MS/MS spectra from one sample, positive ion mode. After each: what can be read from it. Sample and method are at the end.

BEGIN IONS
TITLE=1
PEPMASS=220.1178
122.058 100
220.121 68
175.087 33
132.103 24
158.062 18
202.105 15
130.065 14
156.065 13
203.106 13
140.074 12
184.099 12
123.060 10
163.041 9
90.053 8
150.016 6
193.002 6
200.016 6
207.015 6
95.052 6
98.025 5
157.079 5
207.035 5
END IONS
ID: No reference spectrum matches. No confident formula. Fragments with one fitting formula: 132.103 C6H14NO2+. It comes off at 34 s.

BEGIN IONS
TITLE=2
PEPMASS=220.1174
122.060 100 C7H8NO+ loss of C2H10O4
220.119 76 precursor
90.054 44 C3H8NO2+
175.086 36
132.100 34
184.096 22 C9H14NO3+ loss of 2 H2O
158.060 21
86.096 19 C5H12N+
132.043 19 C8H6NO+ loss of CH12O4
113.060 16 C6H9O2+
157.077 14
176.089 13
130.072 12
130.085 11 C6H12NO2+ loss of C3H6O3
100.038 10 C4H6NO2+
202.109 10
163.040 10
140.070 9 C7H10NO2+ loss of C2H8O3
174.074 9
174.110 9
205.063 8
95.058 8
END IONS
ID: Ion formula probably C9H18NO5+. It comes off at 35 s.
Candidates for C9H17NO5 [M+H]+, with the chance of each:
pantothenic acid, CC(C)(CO)C(O)C(=O)NCCC(=O)O 35%
something else 65%

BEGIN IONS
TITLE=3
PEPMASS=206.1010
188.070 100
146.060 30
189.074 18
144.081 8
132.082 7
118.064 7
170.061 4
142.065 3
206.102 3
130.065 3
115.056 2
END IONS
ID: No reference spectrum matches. No confident formula. Fragments with one fitting formula: 144.081 C10H10N+, 132.082 C9H10N+. It comes off at 53 s.

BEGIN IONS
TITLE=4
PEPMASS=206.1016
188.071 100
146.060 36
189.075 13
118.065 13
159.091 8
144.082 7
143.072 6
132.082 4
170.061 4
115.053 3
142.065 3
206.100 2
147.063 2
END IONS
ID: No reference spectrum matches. No confident formula. Fragments with one fitting formula: 144.082 C10H10N+. It comes off at 54 s.

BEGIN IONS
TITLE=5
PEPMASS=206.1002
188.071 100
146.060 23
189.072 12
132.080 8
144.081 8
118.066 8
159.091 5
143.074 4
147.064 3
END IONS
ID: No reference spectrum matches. No confident formula. Fragments with one fitting formula: 144.081 C10H10N+, 118.066 C8H8N+. It comes off at 55 s.

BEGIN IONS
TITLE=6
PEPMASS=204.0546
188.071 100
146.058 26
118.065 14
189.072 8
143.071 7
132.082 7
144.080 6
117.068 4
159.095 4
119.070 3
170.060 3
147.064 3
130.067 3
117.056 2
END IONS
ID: Likely calcium adduct ion: CaC6H14NO4+. It comes off at 62 s.

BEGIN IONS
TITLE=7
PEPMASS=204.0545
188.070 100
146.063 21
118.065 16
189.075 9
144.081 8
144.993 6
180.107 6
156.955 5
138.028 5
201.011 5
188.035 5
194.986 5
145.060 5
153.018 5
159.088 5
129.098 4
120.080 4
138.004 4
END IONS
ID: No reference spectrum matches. No confident formula. It comes off at 66 s.

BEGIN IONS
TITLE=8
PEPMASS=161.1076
144.080 100 C10H10N+ loss of NH3
145.081 11
161.106 10 precursor
141.961 6
115.054 4 C9H7+ loss of CH6N2
139.985 4
142.061 4
113.960 4
131.970 4
156.972 4
99.990 4
117.064 4
133.993 3
END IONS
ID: Ion formula probably C10H13N2+. This scan alone may not settle the call. It comes off at 78 s.
Candidates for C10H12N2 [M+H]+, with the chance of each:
Tryptamine, NCCc1c[nH]c2ccccc12 12%
something else 88%

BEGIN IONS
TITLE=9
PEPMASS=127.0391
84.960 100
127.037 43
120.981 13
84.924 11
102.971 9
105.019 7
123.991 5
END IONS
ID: Reads as inorganic or metal-containing ion. It comes off at 81 s.

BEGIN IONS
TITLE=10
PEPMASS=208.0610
162.056 100 C9H8NO2+ loss of CH2O2
163.059 19
134.059 12
208.062 12 precursor
190.049 8 C10H8NO3+ loss of H2O
102.973 6
163.031 6
125.974 5
190.000 5
199.248 5
107.049 4 C7H7O+
151.139 4
143.996 4
148.039 4
144.044 4
183.011 4
186.023 4
184.968 4
201.009 4
145.045 3
194.990 3
137.059 3
END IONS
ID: Ion C10H10NO4+, likely [M+H]+ of C10H9NO4; structure open. Class: Indoles and derivatives. This scan alone may not settle the call. It comes off at 90 s.
Candidates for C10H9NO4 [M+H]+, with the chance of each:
2-(7-hydroxy-2-oxo-1,3-dihydroindol-3-yl)acetic acid, O=C(O)CC1C(=O)Nc2c(O)cccc21 12%
2-(6-hydroxy-2-oxo-1,3-dihydroindol-3-yl)acetic acid, O=C(O)CC1C(=O)Nc2cc(O)ccc21 4%
2-(5-hydroxy-2-oxo-1,3-dihydroindol-3-yl)acetic acid, O=C(O)CC1C(=O)Nc2ccc(O)cc21 (in silico) 3%
something else 81%

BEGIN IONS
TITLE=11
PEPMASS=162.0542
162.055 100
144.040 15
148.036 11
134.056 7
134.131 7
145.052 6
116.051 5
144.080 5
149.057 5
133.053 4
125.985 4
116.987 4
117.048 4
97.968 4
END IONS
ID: Composition C9H8NO2+; not identified further. Possibly formed in the source. It comes off at 91 s.

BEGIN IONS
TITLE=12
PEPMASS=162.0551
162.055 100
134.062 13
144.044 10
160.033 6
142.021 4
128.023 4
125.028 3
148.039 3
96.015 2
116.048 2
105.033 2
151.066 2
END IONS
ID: Composition C9H8NO2+; not identified further. Possibly formed in the source. It comes off at 93 s.

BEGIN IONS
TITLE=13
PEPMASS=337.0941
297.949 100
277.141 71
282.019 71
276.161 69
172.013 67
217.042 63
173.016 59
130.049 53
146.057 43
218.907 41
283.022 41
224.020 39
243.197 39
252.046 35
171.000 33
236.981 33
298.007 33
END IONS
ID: Ion formula probably C16H18ClN2O4+. This scan alone may not settle the call. It comes off at 93 s.

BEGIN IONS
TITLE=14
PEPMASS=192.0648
146.060 100 C9H8NO+ loss of CH2O2
174.054 37 C10H8NO2+ loss of H2O
192.064 21 precursor
147.064 9
128.050 8 C9H6N+ loss of CH2O2 + H2O
132.044 4
174.022 4
135.044 3
146.034 3
146.015 2
END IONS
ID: [M+H]+ of C10H9NO3, probably (2-oxo-2,3-dihydro-1H-indol-3-yl)acetic acid, O=C(O)CC1C(O)=Nc2ccccc21. Class: Indoles and derivatives. It comes off at 128 s.
Candidates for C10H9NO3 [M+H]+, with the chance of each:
(2-oxo-2,3-dihydro-1H-indol-3-yl)acetic acid, O=C(O)CC1C(O)=Nc2ccccc21 78%
4-hydroxy-1,2-dihydroquinoline-2-carboxylic acid, O=C(O)C1C=C(O)c2ccccc2N1 3%
something else 19%

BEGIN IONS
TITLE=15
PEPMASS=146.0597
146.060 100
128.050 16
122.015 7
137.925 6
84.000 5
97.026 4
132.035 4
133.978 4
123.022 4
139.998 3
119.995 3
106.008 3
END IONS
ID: Ion formula probably C9H8NO+. Possibly formed in the source. It comes off at 128 s.

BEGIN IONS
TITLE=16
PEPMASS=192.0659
146.060 100 C9H8NO+ loss of CH2O2
174.055 48 C10H8NO2+ loss of H2O
192.065 17 precursor
128.050 8 C9H6N+ loss of CH2O2 + H2O
147.064 8
175.059 4
132.044 2
END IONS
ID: [M+H]+ of C10H9NO3, probably (2-oxo-2,3-dihydro-1H-indol-3-yl)acetic acid, O=C(O)CC1C(O)=Nc2ccccc21. Class: Indoles and derivatives. It comes off at 130 s.
Candidates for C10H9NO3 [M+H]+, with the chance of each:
(2-oxo-2,3-dihydro-1H-indol-3-yl)acetic acid, O=C(O)CC1C(O)=Nc2ccccc21 78%
4-hydroxy-1,2-dihydroquinoline-2-carboxylic acid, O=C(O)C1C=C(O)c2ccccc2N1 3%
something else 19%

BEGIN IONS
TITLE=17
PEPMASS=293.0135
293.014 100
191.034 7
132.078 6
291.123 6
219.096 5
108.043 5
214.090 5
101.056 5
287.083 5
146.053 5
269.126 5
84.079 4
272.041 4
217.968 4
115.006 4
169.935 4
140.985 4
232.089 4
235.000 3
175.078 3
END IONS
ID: Ion formula probably C9H10N4NaO2S2+. This scan alone may not settle the call. It comes off at 134 s.

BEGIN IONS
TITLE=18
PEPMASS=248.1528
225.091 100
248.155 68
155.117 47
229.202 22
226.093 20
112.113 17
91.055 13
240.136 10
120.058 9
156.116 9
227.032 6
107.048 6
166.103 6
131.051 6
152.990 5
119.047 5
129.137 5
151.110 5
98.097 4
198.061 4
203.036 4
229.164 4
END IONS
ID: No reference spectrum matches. No confident formula. Fragments with one fitting formula: 112.113 C7H14N+. It comes off at 138 s.

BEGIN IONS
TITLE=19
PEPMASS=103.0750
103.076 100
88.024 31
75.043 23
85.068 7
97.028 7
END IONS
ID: Composition C5H11O2+; not identified further. This scan alone may not settle the call. It comes off at 142 s.

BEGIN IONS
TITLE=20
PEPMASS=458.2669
458.266 100 precursor
222.113 21 C12H16NO3+
206.121 17
441.235 8 C25H33N2O5+ loss of NH3
236.121 7
205.142 7
424.081 7
439.192 7
253.086 6 C16H13O3+
311.213 6 C20H27N2O+
182.081 6 C9H12NO3+
439.166 6
408.085 6
123.045 6 C7H7O2+
305.985 6
131.004 5
228.129 5
292.200 5 C16H26N3O2+
330.770 5
295.201 5 C16H27N2O3+
327.180 5
205.122 5 C13H17O2+
END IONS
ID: Ion formula probably C25H36N3O5+. This scan alone may not settle the call. It comes off at 143 s.

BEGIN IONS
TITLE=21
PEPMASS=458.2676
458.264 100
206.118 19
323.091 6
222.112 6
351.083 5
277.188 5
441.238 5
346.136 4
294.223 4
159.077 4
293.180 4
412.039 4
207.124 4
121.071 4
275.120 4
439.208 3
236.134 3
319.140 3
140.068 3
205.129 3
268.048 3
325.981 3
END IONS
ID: Ion formula probably C25H36N3O5+. This scan alone may not settle the call. It comes off at 144 s.

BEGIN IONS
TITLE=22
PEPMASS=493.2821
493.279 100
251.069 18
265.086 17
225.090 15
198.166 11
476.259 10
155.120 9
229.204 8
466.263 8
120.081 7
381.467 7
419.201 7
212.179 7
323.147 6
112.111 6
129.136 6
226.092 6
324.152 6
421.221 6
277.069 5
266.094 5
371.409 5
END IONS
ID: Composition C28H37N4O4+; not identified further. This scan alone may not settle the call. It comes off at 145 s.

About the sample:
Sample origin: Homo sapiens
Acquired on: impact
Sample metadata: material: feces; method: C18 reverse phase, ESI positive, Maxis Impact HD; extract: ethanol-water (9:1); time: day 24; clinical group: healthy
Title: Malawi Legume Study
MassIVE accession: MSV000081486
